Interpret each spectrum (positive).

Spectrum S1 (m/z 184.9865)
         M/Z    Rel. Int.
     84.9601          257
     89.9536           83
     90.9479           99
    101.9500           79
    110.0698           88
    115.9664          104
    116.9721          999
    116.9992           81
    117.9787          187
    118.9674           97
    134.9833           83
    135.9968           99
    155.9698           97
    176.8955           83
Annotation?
Reads as inorganic or metal-containing ion. This scan alone may not settle the call. Retention time: 365 s.

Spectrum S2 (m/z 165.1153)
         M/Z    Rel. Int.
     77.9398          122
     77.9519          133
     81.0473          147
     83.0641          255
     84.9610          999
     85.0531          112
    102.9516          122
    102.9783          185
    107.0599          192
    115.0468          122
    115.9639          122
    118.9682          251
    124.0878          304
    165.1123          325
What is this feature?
Tentative composition C8H13N4+. This scan alone may not settle the call. Much of the strong signal is not assigned to this ion. Retention time: 366 s.

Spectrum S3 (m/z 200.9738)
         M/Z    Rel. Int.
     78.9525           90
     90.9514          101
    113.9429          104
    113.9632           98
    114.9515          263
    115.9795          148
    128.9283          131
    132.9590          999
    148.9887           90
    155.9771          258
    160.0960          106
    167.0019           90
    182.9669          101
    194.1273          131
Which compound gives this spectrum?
Reads as inorganic or metal-containing ion. This scan alone may not settle the call. Retention time: 367 s.

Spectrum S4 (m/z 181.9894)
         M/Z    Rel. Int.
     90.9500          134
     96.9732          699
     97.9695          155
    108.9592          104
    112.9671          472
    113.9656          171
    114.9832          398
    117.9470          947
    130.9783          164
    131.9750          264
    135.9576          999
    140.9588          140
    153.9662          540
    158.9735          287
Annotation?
Reads as inorganic or metal-containing ion. Retention time: 368 s.

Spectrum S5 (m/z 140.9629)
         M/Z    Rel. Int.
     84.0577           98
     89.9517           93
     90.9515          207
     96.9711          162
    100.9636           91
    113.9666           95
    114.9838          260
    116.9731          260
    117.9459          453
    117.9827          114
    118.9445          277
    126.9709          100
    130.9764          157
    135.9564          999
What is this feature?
Reads as inorganic or metal-containing ion. Retention time: 368 s.

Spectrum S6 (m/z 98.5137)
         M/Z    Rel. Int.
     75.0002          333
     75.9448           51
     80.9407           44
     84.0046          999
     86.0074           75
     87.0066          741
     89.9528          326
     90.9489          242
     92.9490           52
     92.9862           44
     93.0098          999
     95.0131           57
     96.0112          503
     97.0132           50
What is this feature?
No formula scored well. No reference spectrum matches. Retention time: 370 s.

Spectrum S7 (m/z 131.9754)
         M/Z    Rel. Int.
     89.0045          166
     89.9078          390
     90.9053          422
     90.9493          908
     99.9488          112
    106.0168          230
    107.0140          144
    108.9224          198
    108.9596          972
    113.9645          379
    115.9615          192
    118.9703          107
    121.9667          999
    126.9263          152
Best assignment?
Reads as inorganic or metal-containing ion. Retention time: 370 s.

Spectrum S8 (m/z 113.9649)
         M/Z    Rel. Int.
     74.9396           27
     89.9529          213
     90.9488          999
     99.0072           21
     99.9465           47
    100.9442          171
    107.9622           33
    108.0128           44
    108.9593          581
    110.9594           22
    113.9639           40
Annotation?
Probably not a sample metabolite as such: iron adduct ion, FeC2H4NO+. Retention time: 370 s.

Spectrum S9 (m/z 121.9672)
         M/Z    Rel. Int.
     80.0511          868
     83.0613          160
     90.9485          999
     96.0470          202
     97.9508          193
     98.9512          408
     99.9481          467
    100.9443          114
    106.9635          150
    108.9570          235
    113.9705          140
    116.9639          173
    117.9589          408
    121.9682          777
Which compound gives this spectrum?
Reads as inorganic or metal-containing ion. Retention time: 371 s.

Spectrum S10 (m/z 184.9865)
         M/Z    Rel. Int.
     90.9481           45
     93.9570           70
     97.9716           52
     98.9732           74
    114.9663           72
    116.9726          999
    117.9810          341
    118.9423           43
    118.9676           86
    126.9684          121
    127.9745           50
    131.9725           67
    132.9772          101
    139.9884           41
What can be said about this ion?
Reads as inorganic or metal-containing ion. Retention time: 371 s.

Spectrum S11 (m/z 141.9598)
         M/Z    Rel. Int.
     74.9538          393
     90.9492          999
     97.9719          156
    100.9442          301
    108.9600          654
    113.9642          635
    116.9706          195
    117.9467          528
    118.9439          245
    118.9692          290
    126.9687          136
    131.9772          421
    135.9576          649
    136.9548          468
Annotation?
Reads as inorganic or metal-containing ion. Retention time: 372 s.

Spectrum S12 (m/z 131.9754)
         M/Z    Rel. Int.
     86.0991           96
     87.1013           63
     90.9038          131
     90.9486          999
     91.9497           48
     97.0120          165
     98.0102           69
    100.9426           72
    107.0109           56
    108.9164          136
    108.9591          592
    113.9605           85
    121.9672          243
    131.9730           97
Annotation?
Reads as inorganic or metal-containing ion. Retention time: 372 s.

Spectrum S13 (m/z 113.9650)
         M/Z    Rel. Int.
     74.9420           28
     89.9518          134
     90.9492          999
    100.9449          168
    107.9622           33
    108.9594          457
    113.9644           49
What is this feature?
Probably not a sample metabolite as such: iron adduct ion, FeC2H4NO+. Retention time: 372 s.

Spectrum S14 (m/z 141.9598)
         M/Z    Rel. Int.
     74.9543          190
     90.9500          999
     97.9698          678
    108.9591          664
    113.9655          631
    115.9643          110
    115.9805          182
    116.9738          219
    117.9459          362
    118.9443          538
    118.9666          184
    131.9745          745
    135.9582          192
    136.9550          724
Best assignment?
Reads as inorganic or metal-containing ion. Retention time: 373 s.

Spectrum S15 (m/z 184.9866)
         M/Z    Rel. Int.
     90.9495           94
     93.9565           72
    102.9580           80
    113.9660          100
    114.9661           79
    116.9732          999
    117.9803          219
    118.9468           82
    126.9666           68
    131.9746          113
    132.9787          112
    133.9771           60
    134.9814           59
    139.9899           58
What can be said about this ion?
Reads as inorganic or metal-containing ion. This scan alone may not settle the call. Retention time: 373 s.

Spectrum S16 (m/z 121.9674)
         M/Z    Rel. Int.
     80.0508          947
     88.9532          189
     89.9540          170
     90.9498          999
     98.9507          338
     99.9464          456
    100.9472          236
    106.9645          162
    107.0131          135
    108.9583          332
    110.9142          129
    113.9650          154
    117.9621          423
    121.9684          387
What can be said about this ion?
Reads as inorganic or metal-containing ion. Retention time: 373 s.

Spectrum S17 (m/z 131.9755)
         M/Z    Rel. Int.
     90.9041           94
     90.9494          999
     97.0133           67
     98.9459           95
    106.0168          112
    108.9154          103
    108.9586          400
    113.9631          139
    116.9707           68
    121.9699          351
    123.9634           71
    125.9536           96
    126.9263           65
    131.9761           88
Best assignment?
Reads as inorganic or metal-containing ion. Retention time: 373 s.

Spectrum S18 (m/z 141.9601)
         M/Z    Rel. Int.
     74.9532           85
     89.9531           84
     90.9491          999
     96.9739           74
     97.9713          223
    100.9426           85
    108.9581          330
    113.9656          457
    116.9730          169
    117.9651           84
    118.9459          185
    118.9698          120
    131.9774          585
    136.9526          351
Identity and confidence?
Reads as inorganic or metal-containing ion. Retention time: 374 s.

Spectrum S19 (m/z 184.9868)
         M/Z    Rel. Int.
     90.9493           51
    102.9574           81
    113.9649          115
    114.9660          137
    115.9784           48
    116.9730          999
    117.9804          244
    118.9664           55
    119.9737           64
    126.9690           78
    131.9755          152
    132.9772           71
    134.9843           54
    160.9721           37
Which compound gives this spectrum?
Reads as inorganic or metal-containing ion. This scan alone may not settle the call. Retention time: 374 s.

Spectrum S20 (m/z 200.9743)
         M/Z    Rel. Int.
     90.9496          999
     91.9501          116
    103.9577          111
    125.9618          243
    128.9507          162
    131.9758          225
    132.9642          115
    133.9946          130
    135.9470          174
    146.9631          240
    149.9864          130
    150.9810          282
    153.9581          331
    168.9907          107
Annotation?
Reads as inorganic or metal-containing ion. This scan alone may not settle the call. Retention time: 379 s.

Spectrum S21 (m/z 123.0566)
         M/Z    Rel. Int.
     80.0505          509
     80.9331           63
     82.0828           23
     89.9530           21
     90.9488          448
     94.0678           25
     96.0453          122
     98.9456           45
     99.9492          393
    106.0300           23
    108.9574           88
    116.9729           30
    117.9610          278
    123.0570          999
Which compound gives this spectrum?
Losses from the precursor: HCN to 96.0453, HNCO to 80.0505. No formula scored well. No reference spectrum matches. Retention time: 380 s.

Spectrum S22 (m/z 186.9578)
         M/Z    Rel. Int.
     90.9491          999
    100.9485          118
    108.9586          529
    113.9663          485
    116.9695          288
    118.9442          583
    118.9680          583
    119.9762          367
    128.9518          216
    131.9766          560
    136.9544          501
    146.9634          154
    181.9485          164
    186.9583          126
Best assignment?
Reads as inorganic or metal-containing ion. Retention time: 381 s.

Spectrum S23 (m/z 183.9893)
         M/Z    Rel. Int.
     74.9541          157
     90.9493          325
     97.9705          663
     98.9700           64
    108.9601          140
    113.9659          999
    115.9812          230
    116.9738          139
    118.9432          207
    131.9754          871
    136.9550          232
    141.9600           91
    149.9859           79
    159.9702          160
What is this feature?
Reads as inorganic or metal-containing ion. Retention time: 381 s.

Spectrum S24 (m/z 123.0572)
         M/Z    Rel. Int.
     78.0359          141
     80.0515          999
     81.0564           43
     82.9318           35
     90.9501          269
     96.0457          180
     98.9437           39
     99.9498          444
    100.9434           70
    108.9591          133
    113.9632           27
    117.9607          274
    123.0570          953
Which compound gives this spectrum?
Losses from the precursor: HCN to 96.0457, HNCO to 80.0515, CH3NO to 78.0359. No formula scored well. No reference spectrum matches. Retention time: 382 s.

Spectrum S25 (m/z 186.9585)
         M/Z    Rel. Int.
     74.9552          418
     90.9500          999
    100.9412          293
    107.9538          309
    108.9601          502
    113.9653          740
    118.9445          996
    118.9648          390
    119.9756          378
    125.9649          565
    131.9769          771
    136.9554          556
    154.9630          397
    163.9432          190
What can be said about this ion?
Reads as inorganic or metal-containing ion. Retention time: 382 s.

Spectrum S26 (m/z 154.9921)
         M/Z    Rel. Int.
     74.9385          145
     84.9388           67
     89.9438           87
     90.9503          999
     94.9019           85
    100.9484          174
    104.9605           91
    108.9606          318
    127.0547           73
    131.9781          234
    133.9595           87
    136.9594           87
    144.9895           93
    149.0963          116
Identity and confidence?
Reads as inorganic or metal-containing ion. This scan alone may not settle the call. Retention time: 383 s.

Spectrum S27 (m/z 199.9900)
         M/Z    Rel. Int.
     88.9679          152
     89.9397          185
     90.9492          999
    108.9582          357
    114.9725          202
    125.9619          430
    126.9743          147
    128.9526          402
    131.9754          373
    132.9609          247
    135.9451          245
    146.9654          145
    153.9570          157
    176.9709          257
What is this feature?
Reads as inorganic or metal-containing ion. This scan alone may not settle the call. Retention time: 383 s.

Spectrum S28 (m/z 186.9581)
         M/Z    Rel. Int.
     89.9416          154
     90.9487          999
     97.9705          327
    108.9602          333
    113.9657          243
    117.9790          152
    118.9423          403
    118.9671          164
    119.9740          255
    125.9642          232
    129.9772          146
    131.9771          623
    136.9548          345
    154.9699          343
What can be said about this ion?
Reads as inorganic or metal-containing ion. Retention time: 383 s.

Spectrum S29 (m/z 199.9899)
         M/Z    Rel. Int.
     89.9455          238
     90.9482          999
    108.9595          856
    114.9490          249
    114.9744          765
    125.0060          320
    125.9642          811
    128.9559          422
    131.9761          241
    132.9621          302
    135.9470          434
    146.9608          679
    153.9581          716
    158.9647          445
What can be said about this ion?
Reads as inorganic or metal-containing ion. Retention time: 384 s.

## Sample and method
MS platform: maXis
Run type: blank
Data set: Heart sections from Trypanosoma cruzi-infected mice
